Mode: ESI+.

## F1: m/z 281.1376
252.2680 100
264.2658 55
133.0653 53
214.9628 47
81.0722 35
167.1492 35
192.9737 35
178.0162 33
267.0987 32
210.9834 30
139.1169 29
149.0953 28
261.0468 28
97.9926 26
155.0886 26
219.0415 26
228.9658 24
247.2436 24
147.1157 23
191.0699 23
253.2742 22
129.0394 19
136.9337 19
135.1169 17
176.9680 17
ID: Tentative composition C15H21O5+. A better scan would help confirm this. Much of the strong signal is not assigned to this ion. Retention time: 5.6 min.

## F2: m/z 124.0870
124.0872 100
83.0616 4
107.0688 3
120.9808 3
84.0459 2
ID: Tentative composition C6H10N3+. Retention time: 5.6 min.

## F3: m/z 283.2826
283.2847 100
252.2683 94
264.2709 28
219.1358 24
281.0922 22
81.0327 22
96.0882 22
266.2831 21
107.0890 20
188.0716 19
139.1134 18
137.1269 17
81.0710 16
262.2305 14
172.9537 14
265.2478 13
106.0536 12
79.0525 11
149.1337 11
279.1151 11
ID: Tentative composition C18H36NO+. The selected precursor is its M+1 isotope peak. Retention time: 5.6 min.

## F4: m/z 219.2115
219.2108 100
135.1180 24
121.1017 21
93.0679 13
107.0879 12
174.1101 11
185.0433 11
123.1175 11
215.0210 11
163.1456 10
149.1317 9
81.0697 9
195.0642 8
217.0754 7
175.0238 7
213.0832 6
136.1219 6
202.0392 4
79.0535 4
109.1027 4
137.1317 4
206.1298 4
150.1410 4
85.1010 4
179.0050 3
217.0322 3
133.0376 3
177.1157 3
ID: Ion formula C16H27+; adduct and structure open. Retention time: 5.6 min.

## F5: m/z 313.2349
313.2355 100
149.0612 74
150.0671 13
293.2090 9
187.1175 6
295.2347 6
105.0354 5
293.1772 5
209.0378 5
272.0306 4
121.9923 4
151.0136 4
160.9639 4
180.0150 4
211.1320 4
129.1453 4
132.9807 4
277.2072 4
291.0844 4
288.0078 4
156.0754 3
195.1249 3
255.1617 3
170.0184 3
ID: Tentative composition C18H33O4+. A better scan would help confirm this. Retention time: 5.5 min.

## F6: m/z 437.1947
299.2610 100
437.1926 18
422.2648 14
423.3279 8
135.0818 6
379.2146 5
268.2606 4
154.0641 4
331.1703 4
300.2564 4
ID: Tentative composition C24H30NaO6+. A better scan would help confirm this. Much of the strong signal is not assigned to this ion. Retention time: 5.5 min.

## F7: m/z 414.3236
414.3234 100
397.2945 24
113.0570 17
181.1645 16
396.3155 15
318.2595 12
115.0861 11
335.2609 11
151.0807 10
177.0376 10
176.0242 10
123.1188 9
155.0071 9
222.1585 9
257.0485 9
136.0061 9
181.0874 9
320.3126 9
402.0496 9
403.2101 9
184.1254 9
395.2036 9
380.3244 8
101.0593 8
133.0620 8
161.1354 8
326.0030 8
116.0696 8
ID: Small ions: 116.0696 C5H10NO2+, 115.0861 C5H11N2O+. Retention time: 5.5 min.

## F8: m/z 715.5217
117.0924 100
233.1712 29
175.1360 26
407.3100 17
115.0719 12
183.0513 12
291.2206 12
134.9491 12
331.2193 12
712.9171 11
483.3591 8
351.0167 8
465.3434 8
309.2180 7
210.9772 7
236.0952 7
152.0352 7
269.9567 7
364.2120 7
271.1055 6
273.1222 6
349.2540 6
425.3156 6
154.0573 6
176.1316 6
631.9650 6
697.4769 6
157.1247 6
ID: Ion formula C36H75O13+; adduct and structure open. A better scan would help confirm this. Retention time: 5.4 min.

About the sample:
Organism: Homo sapiens
MS platform: impact
Study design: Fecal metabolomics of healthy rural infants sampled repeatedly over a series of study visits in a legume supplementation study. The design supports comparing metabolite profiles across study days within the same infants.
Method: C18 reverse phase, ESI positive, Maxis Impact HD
Time: day 12
Extract: ethanol-water (9:1)
Clinical group: healthy
Material: feces
Project: Malawi Legume Study
MassIVE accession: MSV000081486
